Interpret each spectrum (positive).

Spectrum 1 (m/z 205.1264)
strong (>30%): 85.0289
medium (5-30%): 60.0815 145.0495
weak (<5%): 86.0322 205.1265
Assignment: Composition C9H18NO4+; not identified further. The selected precursor is its M+1 isotope peak. RT 0.3 min.

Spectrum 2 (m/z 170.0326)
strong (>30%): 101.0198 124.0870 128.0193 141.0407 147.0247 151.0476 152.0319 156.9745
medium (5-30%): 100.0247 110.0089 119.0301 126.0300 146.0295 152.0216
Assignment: Precursor loses H2O to 152.0216. Formula: undetermined. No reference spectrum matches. RT 0.3 min.

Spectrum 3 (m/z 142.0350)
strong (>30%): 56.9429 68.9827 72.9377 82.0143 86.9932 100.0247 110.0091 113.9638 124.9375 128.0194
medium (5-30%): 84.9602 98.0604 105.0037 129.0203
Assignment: Reads as inorganic or metal-containing ion. This scan alone may not settle the call. RT 0.3 min.

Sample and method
Organism: Mus musculus
Acquired on: Q Exactive
Study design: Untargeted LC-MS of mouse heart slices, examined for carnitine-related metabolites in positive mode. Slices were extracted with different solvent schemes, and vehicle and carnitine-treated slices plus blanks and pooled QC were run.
Latitude and longitude as deposited: 35.19 N, 97.44 W
Material: heart slices
Method: C8 column, positive mode, Q Exactive
Extract: methanol-water (1:1)
Dataset: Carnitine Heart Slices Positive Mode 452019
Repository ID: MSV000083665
